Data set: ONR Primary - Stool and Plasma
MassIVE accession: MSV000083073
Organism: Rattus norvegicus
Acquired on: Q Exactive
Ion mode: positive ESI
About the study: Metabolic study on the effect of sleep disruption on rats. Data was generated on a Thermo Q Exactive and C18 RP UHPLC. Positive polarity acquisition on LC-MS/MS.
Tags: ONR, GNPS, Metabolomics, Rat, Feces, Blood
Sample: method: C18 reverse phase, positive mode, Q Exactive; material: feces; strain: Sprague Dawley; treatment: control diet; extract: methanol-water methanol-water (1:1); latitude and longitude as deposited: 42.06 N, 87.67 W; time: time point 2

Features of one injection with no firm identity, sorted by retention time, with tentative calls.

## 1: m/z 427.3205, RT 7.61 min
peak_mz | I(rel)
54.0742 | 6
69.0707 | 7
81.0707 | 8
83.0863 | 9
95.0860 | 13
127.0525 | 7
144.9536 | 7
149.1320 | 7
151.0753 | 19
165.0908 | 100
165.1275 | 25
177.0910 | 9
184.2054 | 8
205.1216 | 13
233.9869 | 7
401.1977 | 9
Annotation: Ion C28H43O3+, likely [M+H]+ of C28H42O3; structure open. (p = 0.81).
Peak formulas, by exact mass: 69.0707 = C5H9+; 81.0707 = C6H9+; 83.0863 = C6H11+; 95.0860 = C7H11+; 149.1320 = C11H17+; 151.0753 = C9H11O2+; 165.0908 = C10H13O2+; 165.1275 = C11H17O+; 177.0910 = C11H13O2+
Candidates for C28H42O3 [M+H]+, with the chance of each: CC(C)=CCCC(C)=CCCC(C)=CCCC(C)(O)CCC1=CC(=O)C(C)=C(C)C1=O (29%); CC(C)=CCCC(C)=CCCC(C)=CCCC(C)(O)CCC1=C(C)C(=O)C=C(C)C1=O (14%); CCC(C)=CCCC(C)=CCCC(C)=CCC(C)(O)CCC1=CC(=O)C(C)=C(C)C1=O (5%); not listed (52%)

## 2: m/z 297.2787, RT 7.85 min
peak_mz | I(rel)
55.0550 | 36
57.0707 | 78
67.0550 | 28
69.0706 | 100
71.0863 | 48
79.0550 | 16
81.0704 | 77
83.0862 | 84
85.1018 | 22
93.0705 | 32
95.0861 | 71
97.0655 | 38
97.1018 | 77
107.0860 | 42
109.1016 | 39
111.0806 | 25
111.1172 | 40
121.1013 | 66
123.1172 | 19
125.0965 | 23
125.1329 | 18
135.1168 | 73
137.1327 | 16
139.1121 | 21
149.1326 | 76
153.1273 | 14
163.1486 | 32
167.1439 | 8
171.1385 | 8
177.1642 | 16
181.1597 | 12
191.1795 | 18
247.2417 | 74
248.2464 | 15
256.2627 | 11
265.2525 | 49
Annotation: Tentatively the lipid FA 18:1 methyl ester (C19H36O2, [M+H]+). (p = 0.65).
Peak formulas, by exact mass: 55.0550 = C4H7+; 57.0707 = C4H9+; 67.0550 = C5H7+; 69.0706 = C5H9+; 71.0863 = C5H11+; 79.0550 = C6H7+; 81.0704 = C6H9+; 83.0862 = C6H11+; 85.1018 = C6H13+; 93.0705 = C7H9+; 95.0861 = C7H11+; 97.0655 = C6H9O+; 97.1018 = C7H13+; 107.0860 = C8H11+; 109.1016 = C8H13+; 111.0806 = C7H11O+; 111.1172 = C8H15+; 121.1013 = C9H13+; 123.1172 = C9H15+; 125.0965 = C8H13O+; 125.1329 = C9H17+; 135.1168 = C10H15+; 137.1327 = C10H17+; 139.1121 = C9H15O+; 149.1326 = C11H17+; 153.1273 = C10H17O+; 163.1486 = C12H19+; 167.1439 = C11H19O+; 171.1385 = C10H19O2+; 181.1597 = C12H21O+; 247.2417 = C18H31+; 265.2525 = C18H33O+

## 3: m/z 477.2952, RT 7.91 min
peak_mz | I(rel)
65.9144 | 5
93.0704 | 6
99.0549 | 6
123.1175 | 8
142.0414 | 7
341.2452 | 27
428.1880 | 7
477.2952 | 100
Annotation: Fragments with one fitting formula: 123.1175 C9H15+, 93.0704 C7H9+. Formula candidates: C26H41N2O6+, score 0.30. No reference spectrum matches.

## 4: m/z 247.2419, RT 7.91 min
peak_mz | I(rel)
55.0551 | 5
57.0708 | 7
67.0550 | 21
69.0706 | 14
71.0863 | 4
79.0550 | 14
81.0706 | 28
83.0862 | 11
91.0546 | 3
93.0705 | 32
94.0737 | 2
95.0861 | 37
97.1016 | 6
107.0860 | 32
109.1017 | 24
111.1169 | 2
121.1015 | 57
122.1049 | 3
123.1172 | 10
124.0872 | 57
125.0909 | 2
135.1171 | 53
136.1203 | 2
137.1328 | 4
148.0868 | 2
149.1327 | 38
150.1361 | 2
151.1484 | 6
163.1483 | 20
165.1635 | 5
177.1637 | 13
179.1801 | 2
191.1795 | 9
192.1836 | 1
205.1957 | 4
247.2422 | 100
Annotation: Composition C18H31+; not identified further. (p = 1.00).
Peak formulas, by exact mass: 55.0551 = C4H7+; 57.0708 = C4H9+; 67.0550 = C5H7+; 69.0706 = C5H9+; 71.0863 = C5H11+; 79.0550 = C6H7+; 81.0706 = C6H9+; 83.0862 = C6H11+; 91.0546 = C7H7+; 93.0705 = C7H9+; 95.0861 = C7H11+; 97.1016 = C7H13+; 107.0860 = C8H11+; 109.1017 = C8H13+; 111.1169 = C8H15+; 121.1015 = C9H13+; 123.1172 = C9H15+; 135.1171 = C10H15+; 137.1328 = C10H17+; 149.1327 = C11H17+; 151.1484 = C11H19+; 163.1483 = C12H19+; 165.1635 = C12H21+; 177.1637 = C13H21+; 191.1795 = C14H23+; 205.1957 = C15H25+; 247.2422 = C18H31+ precursor

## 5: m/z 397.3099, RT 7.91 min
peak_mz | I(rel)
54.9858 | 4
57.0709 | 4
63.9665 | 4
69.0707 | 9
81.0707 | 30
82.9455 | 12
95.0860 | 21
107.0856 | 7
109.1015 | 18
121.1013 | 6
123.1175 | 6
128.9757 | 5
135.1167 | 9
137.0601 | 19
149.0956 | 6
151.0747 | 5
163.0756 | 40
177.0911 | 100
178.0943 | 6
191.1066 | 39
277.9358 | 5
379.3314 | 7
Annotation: [M+H]+ of C27H40O2; best candidate, uncertain: delta-Tocotrienol, CC(C)=CCCC(C)=CCCC(C)=CCCC1(C)CCc2cc(O)cc(C)c2O1. Likely class: Prenol lipids. (p = 0.65).
Peak formulas, by exact mass: 57.0709 = C4H9+; 69.0707 = C5H9+; 81.0707 = C6H9+; 95.0860 = C7H11+; 107.0856 = C8H11+; 109.1015 = C8H13+; 121.1013 = C9H13+; 123.1175 = C9H15+; 135.1167 = C10H15+; 137.0601 = C8H9O2+; 149.0956 = C10H13O+; 163.0756 = C10H11O2+; 177.0911 = C11H13O2+; 191.1066 = C12H15O2+
Candidates for C27H40O2 [M+H]+, with the chance of each: delta-Tocotrienol, CC(C)=CCCC(C)=CCCC(C)=CCCC1(C)CCc2cc(O)cc(C)c2O1 (65%); CC(C)=CCCC(C)=CCCC=CCCC1(C)CCc2cc(O)c(C)c(C)c2O1 (10%); CC(C)=CCCC(C)=CCCC(C)=CCCC1(C)CCc2c(C)ccc(O)c2O1 (5%); CC(C)=CCCC(C)=CCCC(C)=CCCC1(C)CCc2cc(O)c(C)cc2O1 (4%); CC(C)=CCCC(C)=CCCC(C)=CCCC1(C)CCc2c(ccc(O)c2C)O1 (4%); not listed (12%)

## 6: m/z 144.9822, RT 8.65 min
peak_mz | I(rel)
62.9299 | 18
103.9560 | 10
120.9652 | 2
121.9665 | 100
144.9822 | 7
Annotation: Reads as inorganic or metal-containing ion. (p = 0.80)

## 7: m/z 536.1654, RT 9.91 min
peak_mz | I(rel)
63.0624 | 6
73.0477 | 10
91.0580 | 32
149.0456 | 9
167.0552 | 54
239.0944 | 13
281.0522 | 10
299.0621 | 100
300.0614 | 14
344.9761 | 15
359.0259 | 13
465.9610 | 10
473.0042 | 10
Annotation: Reads as siloxane background ion. (p = 0.95)

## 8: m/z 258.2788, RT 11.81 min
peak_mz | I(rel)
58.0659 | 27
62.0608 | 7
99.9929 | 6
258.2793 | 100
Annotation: Ion C16H36NO+, likely [M+H]+ of C16H35NO; structure open. (p = 0.73).
Peak formulas, by exact mass: 58.0659 = C3H8N+; 62.0608 = C2H8NO+; 258.2793 = C16H36NO+ precursor
